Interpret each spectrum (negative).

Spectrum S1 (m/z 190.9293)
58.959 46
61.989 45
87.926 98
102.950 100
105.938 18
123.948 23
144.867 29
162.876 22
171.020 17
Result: Reads as inorganic or metal-containing ion. RT = 25.2 min Energy setting: 53.

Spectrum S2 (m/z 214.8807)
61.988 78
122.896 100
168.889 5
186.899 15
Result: Reads as inorganic or metal-containing ion. RT = 25.3 min Energy setting: 53.

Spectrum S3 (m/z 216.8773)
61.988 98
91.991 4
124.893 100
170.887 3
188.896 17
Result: Reads as inorganic or metal-containing ion. RT = 25.3 min Energy setting: 53.

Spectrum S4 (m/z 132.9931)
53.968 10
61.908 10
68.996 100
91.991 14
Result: Best ion formula, uncertain: C7HO3-. A better scan would help confirm this. The spectrum may be mixed. RT = 25.3 min Energy setting: 53.

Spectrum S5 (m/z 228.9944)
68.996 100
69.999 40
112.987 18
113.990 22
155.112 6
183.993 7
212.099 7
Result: The ion is C4H3F6O4-. A better scan would help confirm this. RT = 25.4 min Energy setting: 53.
Peak assignments: m/z 68.996 CF3- (loss of C3H3F3O4)

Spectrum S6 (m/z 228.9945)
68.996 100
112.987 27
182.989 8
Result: Best ion formula, uncertain: C4H3F6O4-. RT = 25.5 min Energy setting: 53.
Peak assignments: m/z 68.996 CF3- (loss of C3H3F3O4); m/z 182.989 C3HF6O2- (loss of CH2O2)

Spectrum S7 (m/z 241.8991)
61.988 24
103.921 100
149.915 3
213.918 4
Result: Reads as inorganic or metal-containing ion. RT = 25.5 min Energy setting: 53.

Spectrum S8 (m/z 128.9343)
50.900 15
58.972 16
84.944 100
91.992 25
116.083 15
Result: Reads as inorganic or metal-containing ion. RT = 25.5 min Energy setting: 53.

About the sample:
Species: Mus musculus
Mass spectrometer: Thermo Q Exactive Orbitrap
Study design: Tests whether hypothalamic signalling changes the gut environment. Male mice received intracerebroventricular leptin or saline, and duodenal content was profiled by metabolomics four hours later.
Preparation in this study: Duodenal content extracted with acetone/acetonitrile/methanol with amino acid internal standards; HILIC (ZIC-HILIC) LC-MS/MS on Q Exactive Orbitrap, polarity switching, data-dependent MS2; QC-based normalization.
Material: duodenum intestinal content
Dose: 3 µg per mouse
Treatment: intracerebroventricular leptin
Time: 4 h after injection
Dataset: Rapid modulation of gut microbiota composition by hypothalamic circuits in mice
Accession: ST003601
